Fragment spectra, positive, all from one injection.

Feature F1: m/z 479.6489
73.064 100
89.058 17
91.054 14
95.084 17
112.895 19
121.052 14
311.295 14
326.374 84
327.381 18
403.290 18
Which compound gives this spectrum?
No formula scored well. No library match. Eluted at 693 s.

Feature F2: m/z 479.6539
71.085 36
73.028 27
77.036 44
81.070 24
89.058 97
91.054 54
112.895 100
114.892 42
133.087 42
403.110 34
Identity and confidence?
By mass alone: 81.070 C6H9+, 73.028 C3H5O2+. No formula scored well. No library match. Eluted at 688 s.

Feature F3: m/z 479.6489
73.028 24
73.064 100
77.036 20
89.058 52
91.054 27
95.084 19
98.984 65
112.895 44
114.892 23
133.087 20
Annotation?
By mass alone: 73.028 C3H5O2+. No formula scored well. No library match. Eluted at 695 s.

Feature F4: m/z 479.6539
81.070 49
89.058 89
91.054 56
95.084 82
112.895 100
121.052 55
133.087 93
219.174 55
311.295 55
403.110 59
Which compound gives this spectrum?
By mass alone: 81.070 C6H9+. No formula scored well. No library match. Eluted at 688 s.

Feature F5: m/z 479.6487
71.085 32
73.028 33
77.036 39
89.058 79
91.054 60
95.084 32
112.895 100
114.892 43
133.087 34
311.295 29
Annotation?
By mass alone: 73.028 C3H5O2+. No formula scored well. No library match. Eluted at 691 s.

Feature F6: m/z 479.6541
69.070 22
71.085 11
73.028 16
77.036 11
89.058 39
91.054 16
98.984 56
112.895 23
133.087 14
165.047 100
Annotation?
By mass alone: 73.028 C3H5O2+, 69.070 C5H9+. No formula scored well. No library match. Eluted at 698 s.

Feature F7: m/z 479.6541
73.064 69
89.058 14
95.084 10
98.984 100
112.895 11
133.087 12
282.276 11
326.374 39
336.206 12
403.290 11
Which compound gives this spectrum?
No formula scored well. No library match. Eluted at 696 s.

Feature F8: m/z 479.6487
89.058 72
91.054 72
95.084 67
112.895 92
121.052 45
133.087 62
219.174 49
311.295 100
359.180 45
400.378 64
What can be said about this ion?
No formula scored well. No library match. Eluted at 689 s.

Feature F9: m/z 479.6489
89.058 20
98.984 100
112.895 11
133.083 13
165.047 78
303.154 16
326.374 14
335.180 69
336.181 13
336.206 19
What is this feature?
No formula scored well. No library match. Eluted at 698 s.

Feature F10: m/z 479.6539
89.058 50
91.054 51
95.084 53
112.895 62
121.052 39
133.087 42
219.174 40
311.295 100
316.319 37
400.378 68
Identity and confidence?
No formula scored well. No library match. Eluted at 690 s.

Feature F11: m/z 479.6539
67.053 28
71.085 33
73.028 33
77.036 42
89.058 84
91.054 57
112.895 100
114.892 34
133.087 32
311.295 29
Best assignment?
By mass alone: 73.028 C3H5O2+. No formula scored well. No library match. Eluted at 691 s.

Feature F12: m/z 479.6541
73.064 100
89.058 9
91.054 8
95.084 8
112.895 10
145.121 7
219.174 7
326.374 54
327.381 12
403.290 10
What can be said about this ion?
No formula scored well. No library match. Eluted at 694 s.

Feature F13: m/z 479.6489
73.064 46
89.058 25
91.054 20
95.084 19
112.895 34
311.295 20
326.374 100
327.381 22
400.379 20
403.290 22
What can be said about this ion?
No formula scored well. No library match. Eluted at 692 s.

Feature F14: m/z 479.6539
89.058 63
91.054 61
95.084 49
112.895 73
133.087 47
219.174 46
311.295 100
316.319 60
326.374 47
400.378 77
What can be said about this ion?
No formula scored well. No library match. Eluted at 691 s.

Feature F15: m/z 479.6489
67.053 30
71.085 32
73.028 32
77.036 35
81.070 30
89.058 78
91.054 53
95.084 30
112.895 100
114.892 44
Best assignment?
By mass alone: 81.070 C6H9+, 73.028 C3H5O2+. No formula scored well. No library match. Eluted at 692 s.

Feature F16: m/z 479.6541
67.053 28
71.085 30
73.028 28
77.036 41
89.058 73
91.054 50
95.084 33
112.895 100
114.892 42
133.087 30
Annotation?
By mass alone: 73.028 C3H5O2+. No formula scored well. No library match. Eluted at 692 s.

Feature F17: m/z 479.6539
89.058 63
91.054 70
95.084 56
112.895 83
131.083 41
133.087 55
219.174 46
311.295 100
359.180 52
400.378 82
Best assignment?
No formula scored well. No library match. Eluted at 689 s.

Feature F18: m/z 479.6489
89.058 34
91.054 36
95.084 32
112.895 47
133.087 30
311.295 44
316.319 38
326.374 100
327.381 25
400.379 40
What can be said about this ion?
No formula scored well. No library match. Eluted at 692 s.

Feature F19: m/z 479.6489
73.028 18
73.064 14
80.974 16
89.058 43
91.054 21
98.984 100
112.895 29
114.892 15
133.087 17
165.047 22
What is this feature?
By mass alone: 73.028 C3H5O2+. No formula scored well. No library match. Eluted at 697 s.

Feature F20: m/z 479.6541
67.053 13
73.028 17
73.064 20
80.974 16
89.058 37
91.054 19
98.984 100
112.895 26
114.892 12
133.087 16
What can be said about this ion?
By mass alone: 73.028 C3H5O2+. No formula scored well. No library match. Eluted at 696 s.

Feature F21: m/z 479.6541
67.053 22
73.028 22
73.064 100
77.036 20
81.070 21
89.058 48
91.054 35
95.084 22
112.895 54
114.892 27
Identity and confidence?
By mass alone: 81.070 C6H9+, 73.028 C3H5O2+. No formula scored well. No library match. Eluted at 693 s.

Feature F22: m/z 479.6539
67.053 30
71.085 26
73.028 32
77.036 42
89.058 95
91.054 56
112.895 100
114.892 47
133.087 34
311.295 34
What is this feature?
By mass alone: 73.028 C3H5O2+. No formula scored well. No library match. Eluted at 690 s.

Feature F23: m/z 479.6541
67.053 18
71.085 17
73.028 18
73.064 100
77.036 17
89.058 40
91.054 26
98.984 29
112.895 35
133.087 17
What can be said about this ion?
By mass alone: 73.028 C3H5O2+. No formula scored well. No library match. Eluted at 695 s.

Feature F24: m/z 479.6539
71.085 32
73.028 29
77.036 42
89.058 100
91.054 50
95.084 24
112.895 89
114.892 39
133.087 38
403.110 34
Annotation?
By mass alone: 73.028 C3H5O2+. No formula scored well. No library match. Eluted at 688 s.

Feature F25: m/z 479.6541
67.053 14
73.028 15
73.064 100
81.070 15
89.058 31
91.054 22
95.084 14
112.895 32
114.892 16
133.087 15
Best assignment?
By mass alone: 81.070 C6H9+, 73.028 C3H5O2+. No formula scored well. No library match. Eluted at 694 s.

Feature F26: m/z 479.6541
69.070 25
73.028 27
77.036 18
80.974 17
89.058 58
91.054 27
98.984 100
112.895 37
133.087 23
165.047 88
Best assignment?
By mass alone: 73.028 C3H5O2+, 69.070 C5H9+. No formula scored well. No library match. Eluted at 697 s.

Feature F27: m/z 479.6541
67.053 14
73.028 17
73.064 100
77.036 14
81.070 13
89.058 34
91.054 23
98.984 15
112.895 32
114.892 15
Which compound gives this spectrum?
By mass alone: 81.070 C6H9+, 73.028 C3H5O2+. No formula scored well. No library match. Eluted at 694 s.

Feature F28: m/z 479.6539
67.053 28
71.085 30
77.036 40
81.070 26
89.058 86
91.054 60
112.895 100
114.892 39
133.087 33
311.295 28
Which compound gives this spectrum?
By mass alone: 81.070 C6H9+. No formula scored well. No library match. Eluted at 690 s.

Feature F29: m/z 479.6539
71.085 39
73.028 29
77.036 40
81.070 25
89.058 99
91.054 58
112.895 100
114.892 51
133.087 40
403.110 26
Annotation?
By mass alone: 81.070 C6H9+, 73.028 C3H5O2+. No formula scored well. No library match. Eluted at 689 s.

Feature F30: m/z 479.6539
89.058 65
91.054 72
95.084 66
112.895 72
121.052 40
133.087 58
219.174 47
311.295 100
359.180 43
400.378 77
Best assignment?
No formula scored well. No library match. Eluted at 690 s.

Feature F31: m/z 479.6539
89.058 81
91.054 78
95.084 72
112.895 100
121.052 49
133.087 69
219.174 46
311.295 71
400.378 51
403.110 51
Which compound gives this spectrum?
No formula scored well. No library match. Eluted at 688 s.

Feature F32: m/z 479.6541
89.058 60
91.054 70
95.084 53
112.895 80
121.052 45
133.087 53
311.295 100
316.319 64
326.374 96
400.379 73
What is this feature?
No formula scored well. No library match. Eluted at 691 s.

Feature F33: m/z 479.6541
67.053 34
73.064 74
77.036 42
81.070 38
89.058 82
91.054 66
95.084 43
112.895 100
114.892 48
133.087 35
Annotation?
By mass alone: 81.070 C6H9+. No formula scored well. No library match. Eluted at 693 s.

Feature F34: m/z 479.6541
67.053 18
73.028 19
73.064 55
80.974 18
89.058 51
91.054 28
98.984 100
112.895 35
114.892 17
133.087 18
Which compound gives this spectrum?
By mass alone: 73.028 C3H5O2+. No formula scored well. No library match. Eluted at 696 s.

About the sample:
This injection: run type: blank; method: in-house method, reversed-phase LC-HRMS
Accession: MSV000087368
